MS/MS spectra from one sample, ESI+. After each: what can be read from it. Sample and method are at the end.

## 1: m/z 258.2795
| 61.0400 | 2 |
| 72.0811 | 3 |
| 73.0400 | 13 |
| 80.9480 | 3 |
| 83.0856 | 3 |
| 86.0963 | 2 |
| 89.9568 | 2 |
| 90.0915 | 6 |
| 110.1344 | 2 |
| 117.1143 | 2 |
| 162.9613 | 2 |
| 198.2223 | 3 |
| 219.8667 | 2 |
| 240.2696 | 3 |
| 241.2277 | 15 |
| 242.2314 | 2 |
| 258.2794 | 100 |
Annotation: Best ion formula, uncertain: C16H36NO+. It comes off at 269 s.

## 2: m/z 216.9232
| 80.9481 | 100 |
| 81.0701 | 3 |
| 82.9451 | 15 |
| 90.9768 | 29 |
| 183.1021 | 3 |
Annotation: Probably not a sample metabolite as such: salt cluster ion, C2O2ClF3Na3+. Estimated probability 0.97. It comes off at 254 s.

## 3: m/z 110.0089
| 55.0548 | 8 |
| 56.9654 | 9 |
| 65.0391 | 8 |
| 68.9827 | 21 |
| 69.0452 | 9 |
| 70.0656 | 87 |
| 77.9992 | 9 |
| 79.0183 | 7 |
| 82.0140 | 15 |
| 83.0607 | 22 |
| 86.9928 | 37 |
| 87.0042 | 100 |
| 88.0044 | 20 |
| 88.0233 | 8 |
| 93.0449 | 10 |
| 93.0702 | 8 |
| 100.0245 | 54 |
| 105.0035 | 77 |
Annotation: Probably not a sample metabolite as such: magnesium adduct ion, MgC3H4NO2+. Estimated probability 0.78. It comes off at 269 s.

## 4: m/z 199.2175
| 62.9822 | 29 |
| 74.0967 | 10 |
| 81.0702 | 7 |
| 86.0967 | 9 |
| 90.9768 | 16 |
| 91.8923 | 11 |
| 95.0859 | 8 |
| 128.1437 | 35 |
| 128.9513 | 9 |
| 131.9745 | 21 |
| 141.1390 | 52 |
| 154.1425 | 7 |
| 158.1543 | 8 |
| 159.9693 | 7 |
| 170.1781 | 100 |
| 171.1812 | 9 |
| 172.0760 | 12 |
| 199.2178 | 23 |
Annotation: By mass alone: 141.1390 C8H17N2+, 128.1437 C8H18N+, 86.0967 C5H12N+, 74.0967 C4H12N+. Formula candidates: C12H27N2+, score 0.27. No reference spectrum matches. It comes off at 258 s.

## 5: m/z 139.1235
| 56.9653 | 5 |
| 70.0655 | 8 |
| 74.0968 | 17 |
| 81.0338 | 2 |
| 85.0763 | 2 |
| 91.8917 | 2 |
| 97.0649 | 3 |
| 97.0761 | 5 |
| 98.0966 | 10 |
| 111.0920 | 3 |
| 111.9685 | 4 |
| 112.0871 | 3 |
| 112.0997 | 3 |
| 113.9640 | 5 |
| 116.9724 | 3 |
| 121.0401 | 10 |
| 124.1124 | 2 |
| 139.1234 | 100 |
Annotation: Best ion formula, uncertain: C8H15N2+. The call may need more than this one scan. Estimated probability 0.73. It comes off at 235 s.
Fragment ions: 139.1234 precursor | 111.0920 C6H11N2+ (loss of C2H4) | 98.0966 C6H12N+ (loss of C2H3N) | 97.0761 C5H9N2+ (loss of C3H6) | 85.0763 C4H9N2+ (loss of C4H6) | 74.0968 C4H12N+ (loss of C4H3N) | 70.0655 C4H8N+ (loss of C4H7N)

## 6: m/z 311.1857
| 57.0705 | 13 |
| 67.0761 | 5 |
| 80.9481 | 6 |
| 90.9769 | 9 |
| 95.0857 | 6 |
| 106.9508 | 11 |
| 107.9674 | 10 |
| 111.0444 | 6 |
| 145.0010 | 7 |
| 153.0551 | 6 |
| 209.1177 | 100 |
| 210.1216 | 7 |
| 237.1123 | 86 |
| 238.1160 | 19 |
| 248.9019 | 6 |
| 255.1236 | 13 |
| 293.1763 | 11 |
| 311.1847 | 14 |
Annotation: Ion C17H27O5+, likely [M+H]+ of C17H26O5; structure open. Estimated probability 0.79. It comes off at 274 s.
Fragment ions: 311.1847 precursor | 293.1763 C17H25O4+ (loss of H2O) | 255.1236 C13H19O5+ (loss of C4H8) | 237.1123 C13H17O4+ (loss of C4H10O) | 209.1177 C12H17O3+ | 153.0551 C8H9O3+ | 111.0444 C6H7O2+ | 95.0857 C7H11+ | 57.0705 C4H9+

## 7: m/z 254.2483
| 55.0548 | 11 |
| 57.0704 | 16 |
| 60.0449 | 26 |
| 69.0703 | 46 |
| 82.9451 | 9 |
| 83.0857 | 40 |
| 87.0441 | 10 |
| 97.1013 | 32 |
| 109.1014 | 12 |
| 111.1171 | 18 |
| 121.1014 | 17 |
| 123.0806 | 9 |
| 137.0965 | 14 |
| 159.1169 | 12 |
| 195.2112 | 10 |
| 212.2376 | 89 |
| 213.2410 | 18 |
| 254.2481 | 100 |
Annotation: Ion C16H32NO+, likely [M+H]+ of C16H31NO; structure open. Estimated probability 0.78. It comes off at 267 s.
Fragment ions: 254.2481 precursor | 212.2376 C14H30N+ (loss of C2H2O) | 195.2112 C14H27+ (loss of C2H5NO) | 137.0965 C9H13O+ | 123.0806 C8H11O+ | 121.1014 C9H13+ | 111.1171 C8H15+ | 109.1014 C8H13+ | 97.1013 C7H13+ | 83.0857 C6H11+ | 69.0703 C5H9+ | 60.0449 C2H6NO+ | 57.0704 C4H9+ | 55.0548 C4H7+

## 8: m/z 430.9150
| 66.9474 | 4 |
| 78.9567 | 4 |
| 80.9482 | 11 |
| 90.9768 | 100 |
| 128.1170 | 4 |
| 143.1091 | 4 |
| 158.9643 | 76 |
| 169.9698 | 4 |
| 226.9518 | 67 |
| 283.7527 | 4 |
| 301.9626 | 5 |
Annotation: Probably not a sample metabolite as such: salt cluster ion, C6H6O12Na7+. Estimated probability 0.84. It comes off at 250 s.

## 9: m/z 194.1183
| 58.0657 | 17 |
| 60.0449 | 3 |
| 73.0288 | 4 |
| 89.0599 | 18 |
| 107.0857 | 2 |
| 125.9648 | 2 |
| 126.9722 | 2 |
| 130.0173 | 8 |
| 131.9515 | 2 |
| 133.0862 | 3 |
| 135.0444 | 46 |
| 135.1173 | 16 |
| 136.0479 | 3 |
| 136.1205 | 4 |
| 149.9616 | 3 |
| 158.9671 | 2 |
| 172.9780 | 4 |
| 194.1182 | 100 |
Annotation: Best ion formula, uncertain: C11H16NO2+. Estimated probability 0.80. It comes off at 271 s.
Structure candidates, most likely first: (3-carboxyphenyl)methyl-trimethylazanium, C[N+](C)(C)Cc1cccc(C(=O)O)c1 as [M]+: 0.30 | (4-carboxyphenyl)methyl-trimethylazanium, C[N+](C)(C)Cc1ccc(C(=O)O)cc1 as [M]+: 0.17 | 1,3-Benzodioxolylbutanamine, CCC(N)Cc1ccc2c(c1)OCO2 as [M+H]+: 0.07 | none of these: 0.46
Fragment ions: 194.1182 precursor | 135.1173 C10H15+ (loss of CHNO2) | 135.0444 C8H7O2+ (loss of C3H9N) | 107.0857 C8H11+ (loss of C3H5NO2) | 73.0288 C3H5O2+ | 60.0449 C2H6NO+ | 58.0657 C3H8N+

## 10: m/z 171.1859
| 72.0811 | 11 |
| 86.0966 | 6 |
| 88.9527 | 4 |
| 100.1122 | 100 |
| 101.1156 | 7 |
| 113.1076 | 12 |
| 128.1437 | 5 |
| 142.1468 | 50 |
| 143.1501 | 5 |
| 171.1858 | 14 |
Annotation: Ion C10H23N2+, likely [M+H]+ of C10H22N2; structure open. Estimated probability 0.88. It comes off at 262 s.
Structure candidates for C10H22N2 [M+H]+, most likely first: N,N,N',N'-tetraethylethene-1,2-diamine, CCN(C=CN(CC)CC)CC: 0.17 | none of these: 0.83
Fragment ions: 171.1858 precursor | 128.1437 C8H18N+ (loss of C2H5N) | 113.1076 C6H13N2+ (loss of C4H10) | 100.1122 C6H14N+ (loss of C4H9N) | 86.0966 C5H12N+ (loss of C5H11N) | 72.0811 C4H10N+ (loss of C6H13N)

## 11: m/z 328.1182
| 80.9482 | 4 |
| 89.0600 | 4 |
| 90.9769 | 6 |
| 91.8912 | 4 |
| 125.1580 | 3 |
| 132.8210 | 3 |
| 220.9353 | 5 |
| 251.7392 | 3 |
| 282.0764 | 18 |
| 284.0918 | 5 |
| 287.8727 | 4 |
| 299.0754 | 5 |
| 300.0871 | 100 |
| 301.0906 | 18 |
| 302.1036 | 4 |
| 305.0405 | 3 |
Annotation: Precursor loses C2H4 to 300.0871, C2H6O to 282.0764. Formula candidates: C18H18NO5+, score 0.75. Top candidate: [M+H]+ of C18H17NO5. Under C18H18NO5+: fragments: 300.0871 C16H14NO5+, 284.0918 C16H14NO4+, 282.0764 C16H12NO4+. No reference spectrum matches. It comes off at 234 s.

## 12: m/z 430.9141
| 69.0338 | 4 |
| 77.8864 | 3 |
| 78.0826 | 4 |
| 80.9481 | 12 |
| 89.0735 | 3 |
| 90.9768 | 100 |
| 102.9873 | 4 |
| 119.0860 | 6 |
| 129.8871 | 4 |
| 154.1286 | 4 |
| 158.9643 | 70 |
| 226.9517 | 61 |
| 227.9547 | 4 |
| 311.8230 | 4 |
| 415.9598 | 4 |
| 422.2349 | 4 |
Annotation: Probably not a sample metabolite as such: salt cluster ion, C6H6O12Na7+. Estimated probability 0.84. It comes off at 271 s.

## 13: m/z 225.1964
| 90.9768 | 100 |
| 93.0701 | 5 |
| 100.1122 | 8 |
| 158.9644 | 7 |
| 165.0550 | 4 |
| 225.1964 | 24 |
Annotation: Composition C13H25N2O+; not identified further. This scan alone may not settle the call. Some main peaks are unassigned, so the spectrum may be mixed. It comes off at 255 s.

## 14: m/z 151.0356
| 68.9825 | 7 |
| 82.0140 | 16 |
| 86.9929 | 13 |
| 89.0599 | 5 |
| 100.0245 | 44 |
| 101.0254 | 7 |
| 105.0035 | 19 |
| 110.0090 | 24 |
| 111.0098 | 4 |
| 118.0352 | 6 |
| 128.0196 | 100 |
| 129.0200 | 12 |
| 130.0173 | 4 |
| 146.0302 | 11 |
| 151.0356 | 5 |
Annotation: Probably not a sample metabolite as such: magnesium adduct ion, MgC5H7N2O2+. Estimated probability 0.79. It comes off at 231 s.

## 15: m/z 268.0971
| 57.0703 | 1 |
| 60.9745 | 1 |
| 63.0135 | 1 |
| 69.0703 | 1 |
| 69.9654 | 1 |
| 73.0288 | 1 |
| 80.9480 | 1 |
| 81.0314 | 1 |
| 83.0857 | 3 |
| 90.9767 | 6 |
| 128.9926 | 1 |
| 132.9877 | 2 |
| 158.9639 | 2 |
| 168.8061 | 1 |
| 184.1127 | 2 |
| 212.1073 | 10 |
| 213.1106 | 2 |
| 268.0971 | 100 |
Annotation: Composition C16H14NO3+; not identified further. This scan alone may not settle the call. It comes off at 262 s.

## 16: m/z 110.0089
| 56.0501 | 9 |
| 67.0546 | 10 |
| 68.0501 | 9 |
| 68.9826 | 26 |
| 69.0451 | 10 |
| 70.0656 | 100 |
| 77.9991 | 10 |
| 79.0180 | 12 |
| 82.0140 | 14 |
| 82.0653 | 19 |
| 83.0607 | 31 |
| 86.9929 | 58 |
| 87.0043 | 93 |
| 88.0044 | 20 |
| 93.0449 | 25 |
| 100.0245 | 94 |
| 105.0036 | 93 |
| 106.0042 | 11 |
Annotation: Probably not a sample metabolite as such: magnesium adduct ion, MgC3H4NO2+. Estimated probability 0.78. It comes off at 247 s.

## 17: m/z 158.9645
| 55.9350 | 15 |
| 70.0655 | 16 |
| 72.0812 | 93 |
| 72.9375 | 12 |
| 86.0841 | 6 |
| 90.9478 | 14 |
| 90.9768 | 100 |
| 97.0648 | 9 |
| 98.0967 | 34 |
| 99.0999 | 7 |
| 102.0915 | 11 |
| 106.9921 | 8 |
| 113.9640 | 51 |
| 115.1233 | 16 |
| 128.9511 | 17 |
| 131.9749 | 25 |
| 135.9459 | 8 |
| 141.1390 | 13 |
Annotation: Likely inorganic or metal-containing ion. This scan alone may not settle the call. Estimated probability 0.78. It comes off at 242 s.

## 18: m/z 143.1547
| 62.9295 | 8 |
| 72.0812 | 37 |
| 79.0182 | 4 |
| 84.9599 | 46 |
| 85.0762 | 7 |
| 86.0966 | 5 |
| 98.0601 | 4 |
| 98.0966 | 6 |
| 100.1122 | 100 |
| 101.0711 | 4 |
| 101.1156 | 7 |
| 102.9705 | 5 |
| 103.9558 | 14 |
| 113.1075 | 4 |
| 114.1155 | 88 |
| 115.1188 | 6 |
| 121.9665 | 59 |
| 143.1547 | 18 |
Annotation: Ion C8H19N2+, likely [M+H]+ of C8H18N2; structure open. Estimated probability 0.74. It comes off at 273 s.
Fragment ions: 143.1547 precursor | 113.1075 C6H13N2+ (loss of C2H6) | 100.1122 C6H14N+ (loss of C2H5N) | 98.0966 C6H12N+ (loss of C2H7N) | 86.0966 C5H12N+ (loss of C3H7N) | 85.0762 C4H9N2+ (loss of C4H10) | 72.0812 C4H10N+ (loss of C4H9N)

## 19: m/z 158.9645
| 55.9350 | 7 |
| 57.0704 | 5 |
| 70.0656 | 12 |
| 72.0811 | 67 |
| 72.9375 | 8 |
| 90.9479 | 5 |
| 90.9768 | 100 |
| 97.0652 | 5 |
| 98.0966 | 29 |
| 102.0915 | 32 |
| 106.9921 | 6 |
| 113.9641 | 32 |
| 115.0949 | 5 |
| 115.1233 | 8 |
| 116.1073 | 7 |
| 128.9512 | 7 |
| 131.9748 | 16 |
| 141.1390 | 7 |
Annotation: Likely inorganic or metal-containing ion. This scan alone may not settle the call. Estimated probability 0.78. It comes off at 263 s.

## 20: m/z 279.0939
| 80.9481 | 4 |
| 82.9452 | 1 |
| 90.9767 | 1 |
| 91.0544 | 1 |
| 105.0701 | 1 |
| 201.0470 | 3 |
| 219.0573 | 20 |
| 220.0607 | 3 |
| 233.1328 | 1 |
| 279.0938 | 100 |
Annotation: Best ion formula, uncertain: C18H16OP+. It comes off at 252 s.

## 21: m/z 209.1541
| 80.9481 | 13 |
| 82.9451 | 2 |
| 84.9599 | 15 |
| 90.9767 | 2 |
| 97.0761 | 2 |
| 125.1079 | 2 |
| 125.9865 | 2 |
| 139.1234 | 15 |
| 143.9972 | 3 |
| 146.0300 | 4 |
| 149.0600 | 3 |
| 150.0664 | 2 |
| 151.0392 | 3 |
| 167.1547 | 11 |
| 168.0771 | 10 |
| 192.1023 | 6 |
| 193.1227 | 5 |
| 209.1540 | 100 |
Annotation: Best ion formula, uncertain: C13H21O2+. This ion alone may not settle the call. It comes off at 268 s.

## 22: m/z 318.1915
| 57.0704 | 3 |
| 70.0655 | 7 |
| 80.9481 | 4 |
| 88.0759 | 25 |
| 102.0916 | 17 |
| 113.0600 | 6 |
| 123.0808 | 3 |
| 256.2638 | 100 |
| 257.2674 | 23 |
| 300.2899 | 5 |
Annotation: Best ion formula, uncertain: C15H28NO6+. The call may need more than this one scan. It comes off at 258 s.

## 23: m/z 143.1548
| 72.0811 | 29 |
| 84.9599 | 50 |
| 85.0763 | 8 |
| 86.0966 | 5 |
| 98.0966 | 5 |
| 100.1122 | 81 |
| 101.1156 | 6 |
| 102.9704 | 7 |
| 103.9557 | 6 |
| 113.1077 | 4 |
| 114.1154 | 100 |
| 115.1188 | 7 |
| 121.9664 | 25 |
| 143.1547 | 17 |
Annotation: Ion C8H19N2+, likely [M+H]+ of C8H18N2; structure open. Estimated probability 0.75. It comes off at 241 s.
Fragment ions: 143.1547 precursor | 100.1122 C6H14N+ (loss of C2H5N) | 98.0966 C6H12N+ (loss of C2H7N) | 86.0966 C5H12N+ (loss of C3H7N) | 85.0763 C4H9N2+ (loss of C4H10) | 72.0811 C4H10N+ (loss of C4H9N)

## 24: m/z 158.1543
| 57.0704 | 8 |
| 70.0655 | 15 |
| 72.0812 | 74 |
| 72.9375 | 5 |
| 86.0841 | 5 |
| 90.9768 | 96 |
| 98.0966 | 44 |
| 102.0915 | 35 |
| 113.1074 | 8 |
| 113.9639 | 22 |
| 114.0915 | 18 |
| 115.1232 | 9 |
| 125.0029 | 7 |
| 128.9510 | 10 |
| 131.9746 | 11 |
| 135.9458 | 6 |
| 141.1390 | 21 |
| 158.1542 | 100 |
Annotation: Ion C9H20NO+, likely [M+H]+ of C9H19NO; structure open. Estimated probability 0.89. It comes off at 266 s.
Structure candidates for C9H19NO [M+H]+, most likely first: N-(2-methylpropyl)pentanamide, CCCCC(=O)NCC(C)C: 0.11 | 3-methyl-N-(2-methylpropyl)butanamide, CC(C)CNC(=O)CC(C)C: 0.08 | N,N-dibutylformamide, CCCCN(C=O)CCCC: 0.04 | none of these: 0.77
Fragment ions: 158.1542 precursor | 114.0915 C6H12NO+ (loss of C3H8) | 102.0915 C5H12NO+ (loss of C4H8) | 98.0966 C6H12N+ (loss of C3H8O) | 72.0812 C4H10N+ (loss of C5H10O) | 70.0655 C4H8N+ (loss of C5H12O) | 57.0704 C4H9+

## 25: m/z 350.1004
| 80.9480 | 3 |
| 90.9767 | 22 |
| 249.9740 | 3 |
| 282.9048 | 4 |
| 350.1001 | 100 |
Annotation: Composition C18H17NNaO5+; not identified further. This ion alone may not settle the call. It comes off at 236 s.

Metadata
Acquired on: Q Exactive
Run details: run type: pooled QC
Title: U19 T1000 Serum Untargeted Metabolomics
Accession: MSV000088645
